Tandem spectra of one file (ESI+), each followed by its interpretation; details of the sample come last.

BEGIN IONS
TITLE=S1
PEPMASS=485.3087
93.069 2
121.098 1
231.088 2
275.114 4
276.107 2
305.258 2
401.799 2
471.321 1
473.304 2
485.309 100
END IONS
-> Best ion formula, uncertain: C24H46NaO8+. A better scan would help confirm this. Eluted at 6.9 min.

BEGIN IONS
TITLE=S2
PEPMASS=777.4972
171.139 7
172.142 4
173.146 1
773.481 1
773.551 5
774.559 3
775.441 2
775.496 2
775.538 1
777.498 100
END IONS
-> Best ion formula, uncertain: C38H74NaO14+. A better scan would help confirm this. Eluted at 7.0 min.

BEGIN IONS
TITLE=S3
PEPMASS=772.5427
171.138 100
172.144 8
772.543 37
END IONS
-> Tentatively CCCCCCCC(=O)OCCOCCOCCOCCOCCOCCOCCOCCOCCOCCOCCOC(=O)CCCCCCC or a related isomer (C38H74O14, [M+NH4]+). A better scan would help confirm this. (p = 0.52). Eluted at 7.0 min.
Possible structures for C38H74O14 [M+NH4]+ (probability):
  CCCCCCCC(=O)OCCOCCOCCOCCOCCOCCOCCOCCOCCOCCOCCOC(=O)CCCCCCC (23%)
  CCCCCCCCCC(=O)OCCOCCOCCOCCOCCOCCOCCOCCOCCOCCOCCOC(=O)CCCCC (19%)
  CCCCCCCC(=O)OCCOCCOCCOCCOCCOCCOCCOCCOCCOCCOCCOC(=O)C(CC)CCCC (11%)
  CCCCC(CC)C(=O)OCCOCCOCCOCCOCCOCCOCCOCCOCCOCCOCCOC(=O)C(CC)CCCC (4%)
  none of these (43%)
Assigned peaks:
  m/z 171.138 C10H19O2+
  m/z 772.543 precursor

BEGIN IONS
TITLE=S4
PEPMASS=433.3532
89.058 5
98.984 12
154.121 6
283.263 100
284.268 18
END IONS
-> [M+H]+ of C24H48O6; probably 2-[2-[2-(2-hydroxyethoxy)ethoxy]ethoxy]ethyl hexadecanoate, CCCCCCCCCCCCCCCC(=O)OCCOCCOCCOCCO or a near isomer. Likely class: Fatty Acyls. (p = 0.80). Eluted at 7.6 min.
Possible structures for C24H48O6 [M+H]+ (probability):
  2-[2-[2-(2-hydroxyethoxy)ethoxy]ethoxy]ethyl hexadecanoate, CCCCCCCCCCCCCCCC(=O)OCCOCCOCCOCCO (80%)
  none of these (20%)
Assigned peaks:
  m/z 283.263 C18H35O2+

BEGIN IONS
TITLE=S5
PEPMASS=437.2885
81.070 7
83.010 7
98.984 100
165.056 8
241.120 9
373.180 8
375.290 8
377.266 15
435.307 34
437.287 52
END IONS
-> Best ion formula, uncertain: C23H42NaO6+. A better scan would help confirm this. (p = 0.77). Eluted at 7.3 min.
Assigned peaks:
  m/z 81.070 C6H9+
  m/z 83.010 C2H4NaO2+
  m/z 377.266 C21H38NaO4+
  m/z 437.287 precursor

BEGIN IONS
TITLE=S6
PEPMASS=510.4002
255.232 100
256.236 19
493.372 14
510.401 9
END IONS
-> Tentatively CCCCCCCCCCCCCC(=O)OCCOCCOCCOCCOCCOCCO or a related isomer (C26H52O8, [M+NH4]+). Likely class: Fatty Acyls. (p = 0.60). Eluted at 6.9 min.
Possible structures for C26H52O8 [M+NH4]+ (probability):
  CCCCCCCCCCCCCC(=O)OCCOCCOCCOCCOCCOCCO (60%)
  none of these (40%)
Assigned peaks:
  m/z 255.232 C16H31O2+
  m/z 493.372 C26H53O8+
  m/z 510.401 precursor

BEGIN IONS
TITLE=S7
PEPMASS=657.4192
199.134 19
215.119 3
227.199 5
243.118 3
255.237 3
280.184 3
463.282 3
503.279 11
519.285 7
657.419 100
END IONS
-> Unknown. Eluted at 7.0 min.

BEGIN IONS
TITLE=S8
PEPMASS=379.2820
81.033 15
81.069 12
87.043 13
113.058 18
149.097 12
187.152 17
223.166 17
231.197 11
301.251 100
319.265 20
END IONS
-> Best ion formula, uncertain: C23H39O4+. A better scan would help confirm this. (p = 0.88). Eluted at 7.1 min.
Assigned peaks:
  m/z 81.033 C5H5O+
  m/z 81.069 C6H9+
  m/z 87.043 C4H7O2+
  m/z 149.097 C10H13O+
  m/z 301.251 C21H33O+

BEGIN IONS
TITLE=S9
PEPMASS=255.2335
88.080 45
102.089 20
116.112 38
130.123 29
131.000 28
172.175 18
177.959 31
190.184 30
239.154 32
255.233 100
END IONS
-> Best ion formula, uncertain: C16H31O2+. A better scan would help confirm this. Much of the strong signal is not assigned to this ion. Eluted at 7.0 min.

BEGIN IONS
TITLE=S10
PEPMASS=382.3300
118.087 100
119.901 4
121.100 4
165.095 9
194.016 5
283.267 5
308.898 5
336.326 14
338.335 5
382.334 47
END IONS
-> Tentatively the lipid FA 18:1 amide of valine (C23H43NO3, [M+H]+). (p = 0.60). Eluted at 7.5 min.
Assigned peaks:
  m/z 118.087 C5H12NO2+
  m/z 336.326 C22H42NO+
  m/z 382.334 precursor

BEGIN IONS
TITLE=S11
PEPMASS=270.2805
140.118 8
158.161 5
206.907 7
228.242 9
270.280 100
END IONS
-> Best ion formula, uncertain: C17H36NO+. A better scan would help confirm this. Eluted at 7.3 min.

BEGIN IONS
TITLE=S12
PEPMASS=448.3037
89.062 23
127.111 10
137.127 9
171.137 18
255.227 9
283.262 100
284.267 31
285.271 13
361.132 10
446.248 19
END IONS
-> The ion is C26H42NO5+. A better scan would help confirm this. (p = 0.91). Eluted at 7.4 min.
Assigned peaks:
  m/z 127.111 C8H15O+
  m/z 171.137 C10H19O2+
  m/z 283.262 C18H35O2+

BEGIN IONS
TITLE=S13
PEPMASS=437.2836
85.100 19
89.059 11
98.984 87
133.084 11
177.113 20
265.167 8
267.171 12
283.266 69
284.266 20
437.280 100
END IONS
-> By mass alone: 89.059 C4H9O2+, 85.100 C6H13+. Eluted at 7.4 min.

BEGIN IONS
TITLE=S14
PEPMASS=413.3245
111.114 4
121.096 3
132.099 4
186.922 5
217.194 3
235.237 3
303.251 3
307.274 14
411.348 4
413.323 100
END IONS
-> Best ion formula, uncertain: C24H45O5+. A better scan would help confirm this. Eluted at 7.3 min.

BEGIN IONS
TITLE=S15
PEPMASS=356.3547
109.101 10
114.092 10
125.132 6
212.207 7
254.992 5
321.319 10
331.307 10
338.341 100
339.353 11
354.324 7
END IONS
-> C22H46NO2+; most likely C22H45NO2 as [M+H]+. No structure assigned. A better scan would help confirm this. (p = 0.77). Eluted at 7.1 min.
Assigned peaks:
  m/z 109.101 C8H13+
  m/z 114.092 C6H12NO+
  m/z 125.132 C9H17+
  m/z 338.341 C22H44NO+

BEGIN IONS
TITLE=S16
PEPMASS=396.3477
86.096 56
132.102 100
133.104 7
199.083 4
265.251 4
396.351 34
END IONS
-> Tentatively the lipid FA 18:1 amide of leucine (C24H45NO3, [M+H]+). A better scan would help confirm this. (p = 0.54). Eluted at 7.6 min.
Assigned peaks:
  m/z 86.096 C5H12N+
  m/z 132.102 C6H14NO2+
  m/z 265.251 C18H33O+
  m/z 396.351 precursor

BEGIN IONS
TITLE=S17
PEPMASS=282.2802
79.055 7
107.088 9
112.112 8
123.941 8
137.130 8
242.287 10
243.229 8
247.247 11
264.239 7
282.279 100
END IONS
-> The ion is C18H36NO+. A better scan would help confirm this. Eluted at 7.2 min.

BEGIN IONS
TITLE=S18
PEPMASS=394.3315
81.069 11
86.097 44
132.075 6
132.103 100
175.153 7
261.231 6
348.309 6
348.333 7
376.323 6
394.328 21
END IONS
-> The ion is C24H44NO3+. A better scan would help confirm this. Eluted at 7.3 min.

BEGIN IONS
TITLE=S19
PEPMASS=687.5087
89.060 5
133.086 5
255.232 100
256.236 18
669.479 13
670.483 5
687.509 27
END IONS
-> C35H73O12+; most likely C35H72O12 as [M+H]+. No structure assigned. Likely class: Organooxygen compounds. What was isolated is the M+2 isotope of that ion. (p = 0.72). Eluted at 6.9 min.

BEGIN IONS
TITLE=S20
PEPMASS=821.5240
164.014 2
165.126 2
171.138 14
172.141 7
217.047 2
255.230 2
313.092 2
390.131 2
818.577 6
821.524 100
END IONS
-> Best ion formula, uncertain: C40H78NaO15+. A better scan would help confirm this. Eluted at 7.0 min.

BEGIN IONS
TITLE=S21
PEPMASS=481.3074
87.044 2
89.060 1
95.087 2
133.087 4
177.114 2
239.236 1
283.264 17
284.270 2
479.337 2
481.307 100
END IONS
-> By mass alone: 89.060 C4H9O2+, 87.044 C4H7O2+. Eluted at 7.4 min.

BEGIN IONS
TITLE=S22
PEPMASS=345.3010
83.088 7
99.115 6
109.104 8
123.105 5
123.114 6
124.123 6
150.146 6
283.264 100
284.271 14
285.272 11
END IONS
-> Tentatively 2-(2-hydroxyethoxy)ethyl hexadecanoate, CCCCCCCCCCCCCCCC(=O)OCCOCCO or a related isomer (C20H40O4, [M+H]+). Likely class: Fatty Acyls. A better scan would help confirm this. (p = 0.62). Eluted at 7.6 min.
Possible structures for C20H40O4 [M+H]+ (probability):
  2-(2-hydroxyethoxy)ethyl hexadecanoate, CCCCCCCCCCCCCCCC(=O)OCCOCCO (62%)
  none of these (38%)
Assigned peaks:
  m/z 283.264 C18H35O2+

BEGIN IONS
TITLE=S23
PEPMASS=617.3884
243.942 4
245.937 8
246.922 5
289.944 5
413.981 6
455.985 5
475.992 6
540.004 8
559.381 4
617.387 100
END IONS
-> Best ion formula, uncertain: C30H58NaO11+. A better scan would help confirm this. Eluted at 6.9 min.

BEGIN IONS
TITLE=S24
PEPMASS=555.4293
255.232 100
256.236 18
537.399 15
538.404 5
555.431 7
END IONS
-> Best ion formula, uncertain: C29H61O9+. What was isolated is the M+2 isotope of that ion. (p = 0.60). Eluted at 6.9 min.

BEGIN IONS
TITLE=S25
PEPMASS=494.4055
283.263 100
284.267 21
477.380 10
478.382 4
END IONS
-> The ion is C26H56NO7+. Much of the strong signal is not assigned to this ion. Eluted at 7.6 min.

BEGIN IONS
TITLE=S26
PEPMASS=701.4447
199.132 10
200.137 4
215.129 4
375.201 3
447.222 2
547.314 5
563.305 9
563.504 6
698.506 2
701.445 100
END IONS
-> Best ion formula, uncertain: C35H66NaO12+. This ion alone may not settle the call. Eluted at 7.0 min.

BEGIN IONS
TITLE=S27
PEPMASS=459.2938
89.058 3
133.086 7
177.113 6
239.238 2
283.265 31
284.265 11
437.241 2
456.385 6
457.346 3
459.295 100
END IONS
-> Best ion formula, uncertain: C24H43O8+. A better scan would help confirm this. Eluted at 7.4 min.

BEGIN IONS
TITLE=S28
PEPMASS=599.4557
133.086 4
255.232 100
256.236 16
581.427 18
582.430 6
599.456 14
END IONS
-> Best ion formula, uncertain: C31H65O10+. What was isolated is the M+2 isotope of that ion. (p = 0.68). Eluted at 6.9 min.

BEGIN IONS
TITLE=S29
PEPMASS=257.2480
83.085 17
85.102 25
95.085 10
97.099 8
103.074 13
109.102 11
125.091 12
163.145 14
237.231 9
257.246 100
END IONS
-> C16H33O2+; most likely C16H32O2 as [M+H]+. No structure assigned. Eluted at 7.6 min.

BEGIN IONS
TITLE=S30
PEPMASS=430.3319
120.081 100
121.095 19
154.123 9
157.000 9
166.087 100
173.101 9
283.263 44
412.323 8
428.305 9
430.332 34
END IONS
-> Tentatively the lipid FA 18:1 amide of phenylalanine (C27H43NO3, [M+H]+). (p = 0.62). Eluted at 7.6 min.
Assigned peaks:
  m/z 120.081 C8H10N+
  m/z 154.123 C9H16NO+
  m/z 166.087 C9H12NO2+
  m/z 283.263 C18H35O2+
  m/z 430.332 precursor

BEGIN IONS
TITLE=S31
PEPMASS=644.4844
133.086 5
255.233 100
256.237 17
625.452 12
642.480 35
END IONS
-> Best ion formula, uncertain: C34H71KNO7+. This ion alone may not settle the call. (p = 0.67). Eluted at 6.9 min.
Assigned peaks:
  m/z 255.233 C16H31O2+

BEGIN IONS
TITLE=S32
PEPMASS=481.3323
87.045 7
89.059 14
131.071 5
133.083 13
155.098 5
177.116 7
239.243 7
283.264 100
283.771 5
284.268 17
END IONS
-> By mass alone: 89.059 C4H9O2+, 87.045 C4H7O2+. Eluted at 7.3 min.

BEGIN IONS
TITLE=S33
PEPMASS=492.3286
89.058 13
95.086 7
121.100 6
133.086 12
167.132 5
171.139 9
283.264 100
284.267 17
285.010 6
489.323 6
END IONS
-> Best ion formula, uncertain: C28H46NO6+. A better scan would help confirm this. (p = 0.67). Eluted at 7.3 min.
Assigned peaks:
  m/z 95.086 C7H11+
  m/z 283.264 C18H35O2+

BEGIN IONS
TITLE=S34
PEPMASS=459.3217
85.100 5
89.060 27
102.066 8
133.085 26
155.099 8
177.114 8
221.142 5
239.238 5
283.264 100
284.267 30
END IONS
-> By mass alone: 89.060 C4H9O2+, 85.100 C6H13+. Eluted at 7.4 min.

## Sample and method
Source: Homo sapiens
Acquired on: maXis impact HD
Extract: 90% ethanol-water
Method: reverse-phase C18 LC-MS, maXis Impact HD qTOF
Material: stool (fecal swab)
Title: American Gut Phase 1 - Metabolomics
Repository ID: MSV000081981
